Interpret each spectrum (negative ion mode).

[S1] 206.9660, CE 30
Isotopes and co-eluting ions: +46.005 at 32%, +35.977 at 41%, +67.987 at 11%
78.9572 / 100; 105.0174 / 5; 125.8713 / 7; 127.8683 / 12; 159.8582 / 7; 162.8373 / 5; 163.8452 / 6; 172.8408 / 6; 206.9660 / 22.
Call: Likely inorganic or metal-containing ion. Confidence 0.80. RT = 65 s

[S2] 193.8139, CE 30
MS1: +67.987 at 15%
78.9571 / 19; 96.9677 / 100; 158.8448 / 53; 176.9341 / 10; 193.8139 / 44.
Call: Likely inorganic or metal-containing ion. Confidence 0.80. RT = 66 s

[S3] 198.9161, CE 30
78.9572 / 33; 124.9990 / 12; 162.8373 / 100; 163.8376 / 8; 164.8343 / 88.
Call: Likely inorganic or metal-containing ion. Confidence 0.80. The spectrum may be mixed. RT = 66 s

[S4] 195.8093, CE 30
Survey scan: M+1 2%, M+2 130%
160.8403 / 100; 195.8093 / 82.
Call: Likely inorganic or metal-containing ion. Confidence 0.80. RT = 67 s

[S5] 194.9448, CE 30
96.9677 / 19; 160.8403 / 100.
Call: Likely inorganic or metal-containing ion. Confidence 0.80. RT = 67 s

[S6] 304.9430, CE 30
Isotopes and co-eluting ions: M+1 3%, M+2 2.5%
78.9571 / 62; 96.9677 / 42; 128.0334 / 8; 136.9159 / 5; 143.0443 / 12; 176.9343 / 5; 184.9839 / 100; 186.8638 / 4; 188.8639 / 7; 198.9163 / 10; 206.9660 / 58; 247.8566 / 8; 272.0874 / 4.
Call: Likely inorganic or metal-containing ion. Confidence 0.65. RT = 67 s

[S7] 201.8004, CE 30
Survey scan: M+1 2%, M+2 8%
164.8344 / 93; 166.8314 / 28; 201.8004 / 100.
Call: Likely inorganic or metal-containing ion. Confidence 0.80. RT = 69 s

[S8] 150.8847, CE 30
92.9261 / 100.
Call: Likely inorganic or metal-containing ion. A better scan would help confirm this. Confidence 0.78. RT = 69 s

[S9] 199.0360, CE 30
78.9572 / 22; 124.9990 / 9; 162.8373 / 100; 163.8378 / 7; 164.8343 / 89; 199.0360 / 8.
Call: Likely inorganic or metal-containing ion. Confidence 0.80. The spectrum may be mixed. RT = 70 s

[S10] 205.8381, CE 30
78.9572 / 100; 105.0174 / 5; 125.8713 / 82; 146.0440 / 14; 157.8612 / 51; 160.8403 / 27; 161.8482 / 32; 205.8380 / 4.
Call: Likely inorganic or metal-containing ion. Confidence 0.80. RT = 72 s

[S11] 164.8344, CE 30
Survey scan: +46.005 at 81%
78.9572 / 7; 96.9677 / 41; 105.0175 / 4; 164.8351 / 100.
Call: Likely inorganic or metal-containing ion. Confidence 0.80. RT = 74 s

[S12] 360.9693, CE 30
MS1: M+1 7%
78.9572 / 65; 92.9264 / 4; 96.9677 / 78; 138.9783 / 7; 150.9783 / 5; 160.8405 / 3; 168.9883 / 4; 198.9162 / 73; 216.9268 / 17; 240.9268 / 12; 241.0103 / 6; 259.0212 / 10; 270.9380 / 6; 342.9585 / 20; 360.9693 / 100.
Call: Likely inorganic or metal-containing ion. Confidence 0.80. RT = 79 s

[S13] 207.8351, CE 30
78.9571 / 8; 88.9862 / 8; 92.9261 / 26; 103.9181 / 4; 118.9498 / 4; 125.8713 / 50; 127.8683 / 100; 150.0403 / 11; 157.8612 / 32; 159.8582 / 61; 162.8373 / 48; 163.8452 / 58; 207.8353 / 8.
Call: Likely inorganic or metal-containing ion. Confidence 0.80. RT = 80 s

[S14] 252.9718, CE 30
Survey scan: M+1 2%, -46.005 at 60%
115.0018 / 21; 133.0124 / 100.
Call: Best ion formula, uncertain: C4H7NaO9P-. Another ion of the same compound would help confirm this. Confidence 0.84. RT = 81 s

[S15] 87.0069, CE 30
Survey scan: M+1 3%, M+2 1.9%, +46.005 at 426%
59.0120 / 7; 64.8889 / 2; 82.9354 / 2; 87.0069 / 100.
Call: Likely inorganic or metal-containing ion. A better scan would help confirm this. Confidence 0.78. RT = 81 s

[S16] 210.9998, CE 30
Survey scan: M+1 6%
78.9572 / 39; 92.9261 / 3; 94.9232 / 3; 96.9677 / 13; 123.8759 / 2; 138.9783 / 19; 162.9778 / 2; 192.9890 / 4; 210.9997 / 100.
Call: Likely inorganic or metal-containing ion. Confidence 0.80. RT = 83 s

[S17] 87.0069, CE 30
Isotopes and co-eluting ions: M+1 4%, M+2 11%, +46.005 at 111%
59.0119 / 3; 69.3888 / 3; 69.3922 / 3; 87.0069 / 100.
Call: Likely inorganic or metal-containing ion. A better scan would help confirm this. Confidence 0.78. RT = 87 s

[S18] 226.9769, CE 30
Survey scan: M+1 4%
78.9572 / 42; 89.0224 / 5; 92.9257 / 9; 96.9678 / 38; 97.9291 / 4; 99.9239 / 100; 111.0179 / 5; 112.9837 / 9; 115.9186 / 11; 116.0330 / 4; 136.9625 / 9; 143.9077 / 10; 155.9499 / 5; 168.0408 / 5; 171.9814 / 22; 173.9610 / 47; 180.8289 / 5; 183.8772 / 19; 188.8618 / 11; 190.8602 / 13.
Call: Likely inorganic or metal-containing ion. Confidence 0.80. RT = 88 s

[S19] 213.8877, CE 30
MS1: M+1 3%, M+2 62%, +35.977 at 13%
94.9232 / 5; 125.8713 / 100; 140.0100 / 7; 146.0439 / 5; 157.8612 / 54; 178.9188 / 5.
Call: Likely inorganic or metal-containing ion. Confidence 0.80. RT = 90 s

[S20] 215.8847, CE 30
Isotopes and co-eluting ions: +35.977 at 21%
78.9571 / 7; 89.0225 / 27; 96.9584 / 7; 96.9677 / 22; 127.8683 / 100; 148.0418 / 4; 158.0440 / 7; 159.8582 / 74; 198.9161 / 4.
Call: Likely inorganic or metal-containing ion. Confidence 0.80. RT = 96 s

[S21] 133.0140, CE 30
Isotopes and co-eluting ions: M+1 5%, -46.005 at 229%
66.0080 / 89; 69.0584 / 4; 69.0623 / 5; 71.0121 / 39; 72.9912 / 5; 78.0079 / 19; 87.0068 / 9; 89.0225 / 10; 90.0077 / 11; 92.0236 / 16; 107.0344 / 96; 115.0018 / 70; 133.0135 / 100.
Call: The ion is C4H5O5-. Much of the strong signal is not assigned to this ion. RT = 101 s

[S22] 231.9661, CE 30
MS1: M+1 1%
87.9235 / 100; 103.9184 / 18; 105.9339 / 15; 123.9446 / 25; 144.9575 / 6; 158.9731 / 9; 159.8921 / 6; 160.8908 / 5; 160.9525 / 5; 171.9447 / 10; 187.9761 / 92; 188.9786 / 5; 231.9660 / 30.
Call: Likely inorganic or metal-containing ion. Confidence 0.80. RT = 101 s

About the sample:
Species: Homo sapiens
Preparation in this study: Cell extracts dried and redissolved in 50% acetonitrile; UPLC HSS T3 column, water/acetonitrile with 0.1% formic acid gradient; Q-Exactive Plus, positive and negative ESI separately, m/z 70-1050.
Method: negative mode, HSS T3 reversed phase
Genotype: wild type (negative control shRNA)
Time: 72 h pyruvate deprivation
Material: colorectal cancer cells
Strain: RKO
Treatment: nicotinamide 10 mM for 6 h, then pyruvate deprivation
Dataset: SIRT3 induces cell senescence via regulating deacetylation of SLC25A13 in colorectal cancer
